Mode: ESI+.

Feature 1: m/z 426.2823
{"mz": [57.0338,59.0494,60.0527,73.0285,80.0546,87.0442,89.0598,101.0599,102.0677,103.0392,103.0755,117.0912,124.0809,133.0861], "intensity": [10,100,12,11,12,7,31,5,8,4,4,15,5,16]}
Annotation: By mass alone: 133.0861 C6H13O3+, 117.0912 C6H13O2+, 89.0598 C4H9O2+, 87.0442 C4H7O2+, 73.0285 C3H5O2+, 59.0494 C3H7O+, 57.0338 C3H5O+. Retention 16.8 min.

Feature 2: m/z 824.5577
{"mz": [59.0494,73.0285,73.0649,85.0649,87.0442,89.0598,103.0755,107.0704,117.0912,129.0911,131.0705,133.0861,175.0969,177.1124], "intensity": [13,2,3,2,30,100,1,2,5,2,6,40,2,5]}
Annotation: By mass alone: 133.0861 C6H13O3+, 131.0705 C6H11O3+, 117.0912 C6H13O2+, 89.0598 C4H9O2+, 87.0442 C4H7O2+, 59.0494 C3H7O+. Retention 16.9 min.

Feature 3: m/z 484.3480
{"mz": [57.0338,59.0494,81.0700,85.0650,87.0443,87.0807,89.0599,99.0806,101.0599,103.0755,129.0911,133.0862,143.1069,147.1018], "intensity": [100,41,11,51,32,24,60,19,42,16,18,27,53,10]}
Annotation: Candidate ion formulas, none certain: C23H50NO9+ (score 0.43, explains 100%). By mass alone: 147.1018 C7H15O3+, 143.1069 C8H15O2+, 133.0862 C6H13O3+, 103.0755 C5H11O2+, 101.0599 C5H9O2+, 99.0806 C6H11O+, 89.0599 C4H9O2+, 87.0807 C5H11O+, 87.0443 C4H7O2+, 85.0650 C5H9O+, 81.0700 C6H9+, 59.0494 C3H7O+, 57.0338 C3H5O+. Retention 16.9 min.

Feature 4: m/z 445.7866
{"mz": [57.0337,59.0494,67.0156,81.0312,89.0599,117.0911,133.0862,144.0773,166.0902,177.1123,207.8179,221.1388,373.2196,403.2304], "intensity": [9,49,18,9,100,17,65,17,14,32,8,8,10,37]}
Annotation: By mass alone: 133.0862 C6H13O3+, 117.0911 C6H13O2+, 89.0599 C4H9O2+, 59.0494 C3H7O+, 57.0337 C3H5O+. Retention 16.9 min.

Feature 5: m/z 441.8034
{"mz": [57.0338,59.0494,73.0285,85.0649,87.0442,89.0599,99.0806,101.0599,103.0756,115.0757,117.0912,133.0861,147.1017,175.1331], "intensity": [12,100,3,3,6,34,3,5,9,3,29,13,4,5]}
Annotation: By mass alone: 133.0861 C6H13O3+, 117.0912 C6H13O2+, 103.0756 C5H11O2+, 89.0599 C4H9O2+, 87.0442 C4H7O2+, 59.0494 C3H7O+, 57.0338 C3H5O+. Retention 16.9 min.

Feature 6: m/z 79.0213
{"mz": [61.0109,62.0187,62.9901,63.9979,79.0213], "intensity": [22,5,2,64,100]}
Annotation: [M+H]+ of C2H6OS: Dimethyl sulfoxide, C[S+](C)[O-]. Retention 16.9 min.
Possible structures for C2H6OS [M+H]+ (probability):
  Dimethyl sulfoxide, C[S+](C)[O-], p=0.90
  something else, p=0.10
Fragment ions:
  61.0109: C2H5S+
  79.0213: precursor

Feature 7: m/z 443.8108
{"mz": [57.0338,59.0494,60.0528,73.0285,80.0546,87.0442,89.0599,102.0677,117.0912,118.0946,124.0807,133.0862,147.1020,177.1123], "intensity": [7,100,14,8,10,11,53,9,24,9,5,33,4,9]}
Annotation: By mass alone: 133.0862 C6H13O3+, 117.0912 C6H13O2+, 89.0599 C4H9O2+, 87.0442 C4H7O2+, 73.0285 C3H5O2+, 59.0494 C3H7O+, 57.0338 C3H5O+. Retention 16.9 min.

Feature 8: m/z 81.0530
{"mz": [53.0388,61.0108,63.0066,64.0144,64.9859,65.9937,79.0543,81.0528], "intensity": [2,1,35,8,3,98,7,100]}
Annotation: Tentative composition C5H6N+. What was isolated is the M+1 isotope of that ion. Retention 16.9 min.

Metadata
Mass spectrometer: Q Exactive HF
Method: LC-HRMS Q Exactive HF, positive mode
Setting: river, Luxembourg monitoring
Extract: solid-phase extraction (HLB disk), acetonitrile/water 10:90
Material: river surface water
Data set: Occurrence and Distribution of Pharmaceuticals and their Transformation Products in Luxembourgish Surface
